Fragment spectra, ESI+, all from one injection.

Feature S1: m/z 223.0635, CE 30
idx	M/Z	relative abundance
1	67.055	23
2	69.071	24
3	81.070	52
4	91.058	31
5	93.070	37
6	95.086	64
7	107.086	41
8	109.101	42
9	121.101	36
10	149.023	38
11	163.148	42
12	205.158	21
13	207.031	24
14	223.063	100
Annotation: Small ions: 107.086 C8H11+, 95.086 C7H11+, 93.070 C7H9+, 81.070 C6H9+. RT = 122 s

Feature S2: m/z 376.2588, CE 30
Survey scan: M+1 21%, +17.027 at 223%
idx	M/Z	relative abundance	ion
1	57.071	6	C4H9+
2	70.066	3	C4H8N+
3	81.070	5	C6H9+
4	95.086	6	C7H11+
5	109.101	3	C8H13+
6	116.071	5	C5H10NO2+
7	123.117	3	C9H15+
8	149.096	7	C10H13O+
9	151.075	6	C9H11O2+
10	219.174	3	C15H23O+ (loss of C6H11N3O2)
11	293.186	6	C16H25N2O3+ (loss of C5H9N)
12	302.186	8	C17H24N3O2+ (loss of C4H10O)
13	310.260	3
14	376.259	100	precursor
Annotation: [M+H]+ of C21H33N3O3; a weak lead is CC(C)(C)C(=O)Nc1cc(NC(=O)C(C)(C)C)cc(NC(=O)C(C)(C)C)c1 or something close to it. This scan alone may not settle the call. RT = 124 s.
Chance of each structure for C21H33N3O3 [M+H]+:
- 0.31 CC(C)(C)C(=O)Nc1cc(NC(=O)C(C)(C)C)cc(NC(=O)C(C)(C)C)c1
- 0.69 something else

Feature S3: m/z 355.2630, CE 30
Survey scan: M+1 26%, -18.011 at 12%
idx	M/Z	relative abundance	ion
1	73.047	25
2	81.070	14	C6H9+
3	91.058	72
4	95.086	15	C7H11+
5	109.101	15	C8H13+
6	121.101	12	C9H13+
7	145.101	38	C11H13+
8	147.117	13	C11H15+
9	149.132	23	C11H17+
10	285.009	33
11	309.257	100	C23H33+ (loss of CH2O2)
12	310.260	29
13	337.252	32	C24H33O+ (loss of H2O)
14	355.262	67	precursor
Annotation: [M+H-2H2O]+ of C24H38O4; best candidate, uncertain: 12-Ketolithocholic acid, CC(CCC(=O)O)C1CCC2C3CCC4CC(O)CCC4(C)C3CC(=O)C12C. Likely class: Steroids and steroid derivatives. RT = 125 s.
Chance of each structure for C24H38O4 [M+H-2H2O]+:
- 0.67 12-Ketolithocholic acid, CC(CCC(=O)O)C1CCC2C3CCC4CC(O)CCC4(C)C3CC(=O)C12C
- 0.33 something else

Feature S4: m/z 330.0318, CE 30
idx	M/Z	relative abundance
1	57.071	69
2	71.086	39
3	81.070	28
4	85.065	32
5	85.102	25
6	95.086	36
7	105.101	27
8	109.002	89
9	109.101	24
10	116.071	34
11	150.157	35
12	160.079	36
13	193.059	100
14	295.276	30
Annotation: Small ions: 116.071 C5H10NO2+, 109.101 C8H13+, 95.086 C7H11+, 85.102 C6H13+, 85.065 C5H9O+, 81.070 C6H9+, 71.086 C5H11+. The spectrum may be mixed. RT = 125 s

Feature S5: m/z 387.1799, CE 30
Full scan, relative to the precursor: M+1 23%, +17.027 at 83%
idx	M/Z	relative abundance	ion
1	69.034	3
2	83.050	2
3	105.070	100	C8H9+
4	106.073	9
5	119.049	3
6	121.065	8	C8H9O+
7	175.015	3
8	331.130	6
Annotation: [M+H]+ of C22H26O6; best candidate, uncertain: Cc1ccc(C2OC3COC(c4ccc(C)cc4)OC3C(C(O)CO)O2)cc1. RT = 126 s.
Chance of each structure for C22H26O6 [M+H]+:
- 0.50 Cc1ccc(C2OC3COC(c4ccc(C)cc4)OC3C(C(O)CO)O2)cc1
- 0.05 Cc1ccc(C2OCC(C3OC(c4ccc(C)cc4)OC3C(O)CO)O2)cc1
- 0.04 Cc1ccc(C2OCC(C(O)C(O)C3COC(c4ccc(C)cc4)O3)O2)cc1
- 0.41 something else

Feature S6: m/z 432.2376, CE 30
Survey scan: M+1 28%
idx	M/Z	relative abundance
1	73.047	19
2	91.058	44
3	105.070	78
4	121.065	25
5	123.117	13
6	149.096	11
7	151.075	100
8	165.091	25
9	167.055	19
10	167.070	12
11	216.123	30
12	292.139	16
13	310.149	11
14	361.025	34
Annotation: Small ions: 149.096 C10H13O+, 123.117 C9H15+, 121.065 C8H9O+, 105.070 C8H9+. RT = 126 s

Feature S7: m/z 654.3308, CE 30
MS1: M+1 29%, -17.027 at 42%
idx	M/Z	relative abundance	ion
1	57.071	7	C4H9+
2	145.061	2
3	337.023	8	C11H15O8P2+
4	393.085	15	C15H23O8P2+
5	394.089	2
6	469.117	6	C21H27O8P2+ (loss of C12H27N)
7	512.497	3
8	525.179	44	C25H35O8P2+ (loss of C8H19N)
9	526.183	12
10	581.242	100	C29H43O8P2+ (loss of C4H11N)
11	582.245	34
12	583.248	3
13	637.304	15	C33H51O8P2+ (loss of NH3)
14	638.307	6
Annotation: Best ion formula, uncertain: C33H54NO8P2+. The call may need more than this one scan. RT = 130 s.
Chance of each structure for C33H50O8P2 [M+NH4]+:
- 0.30 CC(C)(C)c1ccc(OP2(=O)OCC3(CO2)COP(=O)(Oc2ccc(C(C)(C)C)cc2C(C)(C)C)OC3)c(C(C)(C)C)c1
- 0.70 something else

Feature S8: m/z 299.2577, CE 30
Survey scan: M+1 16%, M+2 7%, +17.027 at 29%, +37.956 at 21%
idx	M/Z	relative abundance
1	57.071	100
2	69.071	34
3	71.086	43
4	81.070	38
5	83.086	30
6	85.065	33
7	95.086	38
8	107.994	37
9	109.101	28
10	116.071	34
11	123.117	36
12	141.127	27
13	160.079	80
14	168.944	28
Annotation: Small ions: 141.127 C9H17O+, 123.117 C9H15+, 109.101 C8H13+, 95.086 C7H11+, 85.065 C5H9O+, 83.086 C6H11+, 81.070 C6H9+, 71.086 C5H11+, 69.071 C5H9+. RT = 133 s

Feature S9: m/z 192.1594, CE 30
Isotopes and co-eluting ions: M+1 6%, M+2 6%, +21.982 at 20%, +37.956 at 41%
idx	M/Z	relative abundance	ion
1	59.050	5	C3H7O+ (loss of C6H15NO2)
2	91.058	4
3	98.097	10	C6H12N+ (loss of C3H10O3)
4	101.062	4
5	102.092	4	C5H12NO+ (loss of C4H10O2)
6	116.107	6	C6H14NO+ (loss of C3H8O2)
7	144.102	8	C7H14NO2+ (loss of C2H8O)
8	145.133	3
9	147.094	3
10	156.138	13	C9H18NO+ (loss of 2 H2O)
11	174.077	4
12	174.149	61	C9H20NO2+ (loss of H2O)
13	175.152	6
14	192.159	100	precursor
Annotation: Ion formula C9H22NO3+; adduct and structure open. This scan alone may not settle the call. RT = 141 s.
Chance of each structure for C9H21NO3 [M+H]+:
- 0.30 Triisopropanolamine, CC(O)CN(CC(C)O)CC(C)O
- 0.70 something else

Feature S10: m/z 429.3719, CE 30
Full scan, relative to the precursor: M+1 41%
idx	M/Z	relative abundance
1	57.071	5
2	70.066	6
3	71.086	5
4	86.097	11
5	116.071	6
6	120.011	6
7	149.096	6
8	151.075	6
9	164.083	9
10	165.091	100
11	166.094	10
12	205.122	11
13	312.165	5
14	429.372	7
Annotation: Small ions: 116.071 C5H10NO2+, 86.097 C5H12N+, 70.066 C4H8N+. RT = 143 s

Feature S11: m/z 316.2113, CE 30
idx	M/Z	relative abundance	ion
1	70.066	38	C4H8N+
2	86.097	14	C5H12N+
3	102.092	100	C5H12NO+
4	116.071	43	C5H10NO2+
5	123.117	25	C9H15+ (loss of C7H15NO5)
6	142.086	15	C7H12NO2+ (loss of C9H18O3)
7	148.060	15	C5H10NO4+ (loss of C11H20O)
8	173.128	29
9	269.037	37
10	284.326	13
11	285.329	18
12	298.332	15
13	314.336	17
14	316.211	32	precursor
Annotation: Best ion formula, uncertain: C16H30NO5+. The spectrum may be mixed. RT = 144 s.
Chance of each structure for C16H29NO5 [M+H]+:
- 0.08 4-(decanoylamino)-5-methoxy-5-oxopentanoic acid, CCCCCCCCCC(=O)NC(CCC(=O)O)C(=O)OC
- 0.92 something else

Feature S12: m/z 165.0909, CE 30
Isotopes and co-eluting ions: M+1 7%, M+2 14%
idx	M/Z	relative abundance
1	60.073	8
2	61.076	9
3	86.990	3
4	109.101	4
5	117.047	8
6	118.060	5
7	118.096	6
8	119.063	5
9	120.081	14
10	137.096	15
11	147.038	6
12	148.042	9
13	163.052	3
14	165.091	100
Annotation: Losses from the precursor: CO to 137.096. Small ions: 137.096 C9H13O+, 120.081 C8H10N+, 109.101 C8H13+, 61.076 C2H9N2+. Possible markers: 120.081 (phenylalanine immonium). RT = 144 s

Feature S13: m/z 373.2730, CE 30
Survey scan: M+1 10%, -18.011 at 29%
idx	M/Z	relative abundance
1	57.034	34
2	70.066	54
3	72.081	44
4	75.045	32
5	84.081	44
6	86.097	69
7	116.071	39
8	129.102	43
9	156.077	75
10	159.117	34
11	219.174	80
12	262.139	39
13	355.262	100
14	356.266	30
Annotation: Losses from the precursor: H2O to 355.262. Small ions: 159.117 C12H15+, 156.077 C6H10N3O2+, 129.102 C6H13N2O+, 116.071 C5H10NO2+, 86.097 C5H12N+, 84.081 C5H10N+, 75.045 C3H7O2+, 72.081 C4H10N+, 70.066 C4H8N+. Possible markers: 86.097 (leucine or isoleucine immonium), 84.081 (lysine or pipecolate immonium), 70.066 (proline immonium). RT = 144 s

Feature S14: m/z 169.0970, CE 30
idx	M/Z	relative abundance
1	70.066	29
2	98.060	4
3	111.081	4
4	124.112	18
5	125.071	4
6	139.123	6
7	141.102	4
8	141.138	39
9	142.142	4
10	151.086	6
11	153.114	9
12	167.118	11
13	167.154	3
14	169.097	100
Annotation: Likely formula C8H12N2O2 ([M+H]+, ion C8H13N2O2+). The spectrum may be mixed. RT = 145 s

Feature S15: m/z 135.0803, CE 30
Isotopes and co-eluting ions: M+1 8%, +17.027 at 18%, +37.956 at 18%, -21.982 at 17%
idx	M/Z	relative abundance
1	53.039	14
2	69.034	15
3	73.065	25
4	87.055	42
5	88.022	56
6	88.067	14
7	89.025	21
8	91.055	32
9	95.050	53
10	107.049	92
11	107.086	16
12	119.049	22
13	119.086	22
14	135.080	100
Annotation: Ion formula C9H11O+; adduct and structure open. RT = 147 s

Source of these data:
Sample origin: Mus musculus gut microbiota
MS platform: Thermo Q Exactive Orbitrap
Sample metadata: treatment: 13C-inulin; time: 24 h; material: culture medium of fecal microbiota; method: HILIC positive mode; dose: 4 g/L; chromatography: HILIC; SeQuant ZIC-HILIC (150 x 2.1mm, 5um)
Dataset: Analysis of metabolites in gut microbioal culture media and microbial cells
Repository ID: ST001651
